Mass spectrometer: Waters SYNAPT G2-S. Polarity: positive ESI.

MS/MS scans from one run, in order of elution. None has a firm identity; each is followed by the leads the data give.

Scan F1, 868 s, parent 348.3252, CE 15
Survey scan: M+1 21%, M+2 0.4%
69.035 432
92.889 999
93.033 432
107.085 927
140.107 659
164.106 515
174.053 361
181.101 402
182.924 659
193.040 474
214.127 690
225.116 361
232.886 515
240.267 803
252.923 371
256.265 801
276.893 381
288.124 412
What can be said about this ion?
Best ion formula, uncertain: C23H42NO+. The call may need more than this one scan. Some main peaks are unassigned, so the spectrum may be mixed.

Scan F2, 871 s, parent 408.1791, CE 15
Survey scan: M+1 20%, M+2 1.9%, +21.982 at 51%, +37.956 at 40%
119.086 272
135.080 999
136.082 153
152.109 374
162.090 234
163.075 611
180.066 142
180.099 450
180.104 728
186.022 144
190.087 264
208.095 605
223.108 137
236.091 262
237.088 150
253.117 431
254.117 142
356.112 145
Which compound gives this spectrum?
Formula: undetermined. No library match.

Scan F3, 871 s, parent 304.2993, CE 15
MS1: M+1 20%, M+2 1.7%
91.054 346 C7H7+
117.071 20
119.085 36 C9H11+
135.118 23
136.115 28
150.950 29
151.077 28
162.087 31
170.192 40
200.908 33
212.237 733 C14H30N+ loss of C7H8
213.241 129
216.931 23
222.850 25
259.144 48
261.084 24
292.018 22
304.299 999 C21H38N+ precursor
What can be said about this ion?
Ion formula C21H38N+; adduct and structure open. A better scan would help confirm this. Confidence 0.97.

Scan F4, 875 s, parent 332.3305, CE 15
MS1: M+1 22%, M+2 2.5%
91.054 247 C7H7+
240.268 639 C16H34N+ loss of C7H8
241.268 27
241.275 55
246.111 18
267.249 16
332.330 999 C23H42N+ precursor
Identity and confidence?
[M]+ of C23H42N: Benzyl-dimethyl-tetradecylammonium, CCCCCCCCCCCCCC[N+](C)(C)Cc1ccccc1, or an isomer much like it. A better scan would help confirm this. Confidence 0.90.
Possible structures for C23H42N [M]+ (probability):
- Benzyl-dimethyl-tetradecylammonium, CCCCCCCCCCCCCC[N+](C)(C)Cc1ccccc1 0.90
- something else 0.10

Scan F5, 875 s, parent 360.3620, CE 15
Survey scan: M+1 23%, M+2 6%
52.956 26
90.092 28
91.054 194 C7H7+
107.085 43 C8H11+
156.176 30
173.109 21
178.049 31
228.097 24
268.301 401 C18H38N+ loss of C7H8
269.305 123
271.152 29
290.123 46
291.108 41
302.888 24
305.072 22
321.259 31
327.096 22
360.362 999 C25H46N+ precursor
Which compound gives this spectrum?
Tentatively Cetalkonium, CCCCCCCCCCCCCCCC[N+](C)(C)Cc1ccccc1 or a related isomer (C25H46N, [M]+). Confidence 0.62.
Possible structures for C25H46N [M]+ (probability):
- Cetalkonium, CCCCCCCCCCCCCCCC[N+](C)(C)Cc1ccccc1 0.62
- something else 0.38

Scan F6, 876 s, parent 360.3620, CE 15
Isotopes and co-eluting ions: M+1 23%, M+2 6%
74.914 39
91.054 93 C7H7+
128.063 25
151.061 25
167.115 33
168.119 26
181.085 30
186.073 33
223.111 31
232.186 25
241.056 33
268.300 476 C18H38N+ loss of C7H8
268.950 26
269.302 28
270.307 30
291.094 34
291.983 53
360.362 999 C25H46N+ precursor
What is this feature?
Tentatively Cetalkonium, CCCCCCCCCCCCCCCC[N+](C)(C)Cc1ccccc1 or a related isomer (C25H46N, [M]+). Confidence 0.62.
Possible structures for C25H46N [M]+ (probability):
- Cetalkonium, CCCCCCCCCCCCCCCC[N+](C)(C)Cc1ccccc1 0.62
- something else 0.38

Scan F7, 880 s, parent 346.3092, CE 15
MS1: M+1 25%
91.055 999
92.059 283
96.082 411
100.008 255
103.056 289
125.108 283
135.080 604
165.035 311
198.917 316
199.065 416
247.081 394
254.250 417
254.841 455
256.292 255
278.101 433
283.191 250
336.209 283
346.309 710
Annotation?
Fragments with one fitting formula: 125.108 C7H13N2+, 96.082 C6H10N+. Formula: undetermined. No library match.

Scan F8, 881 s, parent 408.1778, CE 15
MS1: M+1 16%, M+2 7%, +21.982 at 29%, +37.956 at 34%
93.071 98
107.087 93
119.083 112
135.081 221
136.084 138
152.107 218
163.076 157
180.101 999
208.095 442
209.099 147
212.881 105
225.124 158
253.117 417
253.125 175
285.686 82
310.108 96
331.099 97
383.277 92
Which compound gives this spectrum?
Fragments with one fitting formula: 93.071 C7H9+. Tentative formulas, best first: C19H26N3O7+ 0.08. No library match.

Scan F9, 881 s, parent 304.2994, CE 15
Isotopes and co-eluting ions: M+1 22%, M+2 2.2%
57.961 35
58.065 50 C3H8N+
91.055 179 C7H7+
92.060 26
100.984 44
116.094 25
153.116 25
162.919 25
166.966 30
188.073 52
189.089 25
196.001 32
212.238 661 C14H30N+ loss of C7H8
213.237 50
213.241 116
231.294 32
261.964 27
304.300 999 C21H38N+ precursor
Which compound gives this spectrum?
Tentatively Benzododecinium, CCCCCCCCCCCC[N+](C)(C)Cc1ccccc1 or a related isomer (C21H38N, [M]+). Confidence 0.62.
Possible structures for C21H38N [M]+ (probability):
- Benzododecinium, CCCCCCCCCCCC[N+](C)(C)Cc1ccccc1 0.62
- benzyl-decyl-diethylazanium, CCCCCCCCCC[N+](CC)(CC)Cc1ccccc1 0.08
- something else 0.30

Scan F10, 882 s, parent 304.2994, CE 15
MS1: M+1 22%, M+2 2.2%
81.069 27
91.054 306 C7H7+
131.050 29
145.087 23
169.846 18
183.032 23
192.005 22
195.044 23
212.236 697 C14H30N+ loss of C7H8
213.240 104
213.244 35
220.093 24
243.104 20
247.077 26
258.287 19
261.126 21
285.948 24
304.299 999 C21H38N+ precursor
Identity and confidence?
Tentatively Benzododecinium, CCCCCCCCCCCC[N+](C)(C)Cc1ccccc1 or a related isomer (C21H38N, [M]+). A better scan would help confirm this. Confidence 0.58.
Possible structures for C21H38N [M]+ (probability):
- Benzododecinium, CCCCCCCCCCCC[N+](C)(C)Cc1ccccc1 0.58
- benzyl-decyl-diethylazanium, CCCCCCCCCC[N+](CC)(CC)Cc1ccccc1 0.07
- something else 0.35

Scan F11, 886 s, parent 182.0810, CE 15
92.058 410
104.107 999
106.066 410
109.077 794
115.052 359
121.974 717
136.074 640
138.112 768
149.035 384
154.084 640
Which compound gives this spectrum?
Best ion formula, uncertain: C9H12NO3+. A better scan would help confirm this. Some main peaks are unassigned, so the spectrum may be mixed. The spectrum may be mixed.

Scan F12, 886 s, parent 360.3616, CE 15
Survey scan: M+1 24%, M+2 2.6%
91.054 165 C7H7+
91.058 47
92.058 24
127.039 39
150.089 30
155.081 37
196.129 52
210.054 30
259.142 41
268.299 717 C18H38N+ loss of C7H8
269.306 242
270.307 58
271.107 44
301.121 32
317.910 47
327.272 34
343.014 32
360.361 999 C25H46N+ precursor
Best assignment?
Tentatively Cetalkonium, CCCCCCCCCCCCCCCC[N+](C)(C)Cc1ccccc1 or a related isomer (C25H46N, [M]+). Confidence 0.62.
Possible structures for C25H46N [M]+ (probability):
- Cetalkonium, CCCCCCCCCCCCCCCC[N+](C)(C)Cc1ccccc1 0.62
- something else 0.38

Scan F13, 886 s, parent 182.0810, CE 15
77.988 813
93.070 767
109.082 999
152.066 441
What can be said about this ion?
Best ion formula, uncertain: C9H12NO3+. A better scan would help confirm this. Some main peaks are unassigned, so the spectrum may be mixed. The spectrum may be mixed.

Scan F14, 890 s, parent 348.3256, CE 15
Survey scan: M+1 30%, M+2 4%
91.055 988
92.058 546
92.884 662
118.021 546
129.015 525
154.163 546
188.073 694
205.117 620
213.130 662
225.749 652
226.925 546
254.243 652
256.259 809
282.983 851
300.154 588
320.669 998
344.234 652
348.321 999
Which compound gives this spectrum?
Best ion formula, uncertain: C23H42NO+. The call may need more than this one scan. Some main peaks are unassigned, so the spectrum may be mixed.

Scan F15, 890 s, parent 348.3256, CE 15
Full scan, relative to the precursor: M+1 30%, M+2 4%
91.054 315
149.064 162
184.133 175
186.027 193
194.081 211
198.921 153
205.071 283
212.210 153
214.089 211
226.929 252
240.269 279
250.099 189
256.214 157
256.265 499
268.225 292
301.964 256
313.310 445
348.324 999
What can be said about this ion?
Best ion formula, uncertain: C23H42NO+. The call may need more than this one scan. Some main peaks are unassigned, so the spectrum may be mixed.

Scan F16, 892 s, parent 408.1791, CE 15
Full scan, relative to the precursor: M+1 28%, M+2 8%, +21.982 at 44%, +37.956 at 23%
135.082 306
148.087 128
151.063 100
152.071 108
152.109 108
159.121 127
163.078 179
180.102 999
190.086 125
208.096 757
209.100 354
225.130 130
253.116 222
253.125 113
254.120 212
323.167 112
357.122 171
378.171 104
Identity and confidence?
Neutral losses: CH2O to 378.171. Tentative formulas, best first: C16H30N3O7S+ 0.11. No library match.

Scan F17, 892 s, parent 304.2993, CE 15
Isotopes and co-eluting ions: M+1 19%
91.054 480 C7H7+
92.058 64
117.068 18
136.113 22
147.007 23
149.025 25
183.044 32
191.063 21
196.114 17
206.024 20
206.998 34
212.035 34
212.237 788 C14H30N+ loss of C7H8
213.238 28
216.923 31
234.182 22
235.976 20
304.299 999 C21H38N+ precursor
Identity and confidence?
Tentatively Benzododecinium, CCCCCCCCCCCC[N+](C)(C)Cc1ccccc1 or a related isomer (C21H38N, [M]+). A better scan would help confirm this. Confidence 0.58.
Possible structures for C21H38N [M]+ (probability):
- Benzododecinium, CCCCCCCCCCCC[N+](C)(C)Cc1ccccc1 0.58
- benzyl-decyl-diethylazanium, CCCCCCCCCC[N+](CC)(CC)Cc1ccccc1 0.07
- something else 0.35

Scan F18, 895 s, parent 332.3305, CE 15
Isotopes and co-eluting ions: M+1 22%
58.064 9
65.037 11
91.054 246 C7H7+
92.056 13
120.075 11
133.091 9
159.145 8
200.950 8
205.150 10
207.010 9
232.937 8
240.269 364 C16H34N+ loss of C7H8
241.272 84
265.045 10
296.335 8
312.765 8
332.330 999 C23H42N+ precursor
Best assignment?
[M]+ of C23H42N: Benzyl-dimethyl-tetradecylammonium, CCCCCCCCCCCCCC[N+](C)(C)Cc1ccccc1, or an isomer much like it. Class: Benzene and substituted derivatives. A better scan would help confirm this. Confidence 0.90.
Possible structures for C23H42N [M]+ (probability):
- Benzyl-dimethyl-tetradecylammonium, CCCCCCCCCCCCCC[N+](C)(C)Cc1ccccc1 0.90
- something else 0.10

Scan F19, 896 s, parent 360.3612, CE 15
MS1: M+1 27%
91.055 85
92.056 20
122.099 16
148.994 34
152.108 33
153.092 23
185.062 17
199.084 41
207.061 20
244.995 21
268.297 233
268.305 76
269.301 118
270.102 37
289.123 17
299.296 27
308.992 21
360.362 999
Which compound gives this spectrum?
Tentatively Cetalkonium, CCCCCCCCCCCCCCCC[N+](C)(C)Cc1ccccc1 or a related isomer (C25H46N, [M]+).

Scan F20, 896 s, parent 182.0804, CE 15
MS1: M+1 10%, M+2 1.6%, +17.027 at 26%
83.086 428 C6H11+ loss of C3HNO3
97.063 324 C6H9O+ loss of C3H3NO2
106.065 493 C7H8N+ loss of C2H4O3
122.059 218 C7H8NO+ loss of C2H4O2
125.108 206
126.093 947 C7H12NO+ loss of C2O2
137.057 415 C8H9O2+ loss of CH3NO
150.037 376
154.086 999 C8H12NO2+ loss of CO
162.097 350
168.044 298
What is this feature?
Best ion formula, uncertain: C9H12NO3+. Confidence 0.76.

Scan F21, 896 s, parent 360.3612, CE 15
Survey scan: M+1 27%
91.054 256 C7H7+
105.070 25 C8H9+
109.064 25
135.078 59
150.092 40
153.071 32
178.083 30
179.069 29
180.101 29
181.082 27
181.090 41
182.960 26
238.053 25
268.295 191
268.301 567 C18H38N+ loss of C7H8
269.306 184
271.314 34
360.361 999 C25H46N+ precursor
What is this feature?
Tentatively Cetalkonium, CCCCCCCCCCCCCCCC[N+](C)(C)Cc1ccccc1 or a related isomer (C25H46N, [M]+). Confidence 0.62.
Possible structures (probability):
- Cetalkonium, CCCCCCCCCCCCCCCC[N+](C)(C)Cc1ccccc1 as [M]+ 0.62
- N-benzyloctadecan-1-amine, CCCCCCCCCCCCCCCCCCNCc1ccccc1 as [M+H]+ 0.05
- benzyl(trihexyl)azanium, CCCCCC[N+](CCCCCC)(CCCCCC)Cc1ccccc1 as [M]+ 0.03
- something else 0.30

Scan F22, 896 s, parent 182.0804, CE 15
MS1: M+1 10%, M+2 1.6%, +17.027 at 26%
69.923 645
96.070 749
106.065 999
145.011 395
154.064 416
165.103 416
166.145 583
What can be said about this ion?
Best ion formula, uncertain: C9H12NO3+. A better scan would help confirm this. Some main peaks are unassigned, so the spectrum may be mixed.

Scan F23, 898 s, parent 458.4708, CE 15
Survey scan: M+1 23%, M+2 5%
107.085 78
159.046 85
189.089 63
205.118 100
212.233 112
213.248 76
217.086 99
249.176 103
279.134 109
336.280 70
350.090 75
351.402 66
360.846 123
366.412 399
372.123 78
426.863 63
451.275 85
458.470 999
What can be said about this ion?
Best ion formula, uncertain: C32H60N+.

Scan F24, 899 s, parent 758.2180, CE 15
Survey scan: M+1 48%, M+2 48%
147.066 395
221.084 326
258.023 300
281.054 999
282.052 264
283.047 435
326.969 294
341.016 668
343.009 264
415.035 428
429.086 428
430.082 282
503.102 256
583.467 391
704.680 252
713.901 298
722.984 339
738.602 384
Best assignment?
Reads as siloxane background ion. A better scan would help confirm this. Confidence 0.93.

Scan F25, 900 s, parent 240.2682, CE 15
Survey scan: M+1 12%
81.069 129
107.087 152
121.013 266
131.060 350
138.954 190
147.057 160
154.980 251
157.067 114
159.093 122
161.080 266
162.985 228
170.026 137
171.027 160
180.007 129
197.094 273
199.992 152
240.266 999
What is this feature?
Ion formula C16H34N+; adduct and structure open. May be an in-source fragment. Some main peaks are unassigned, so the spectrum may be mixed.
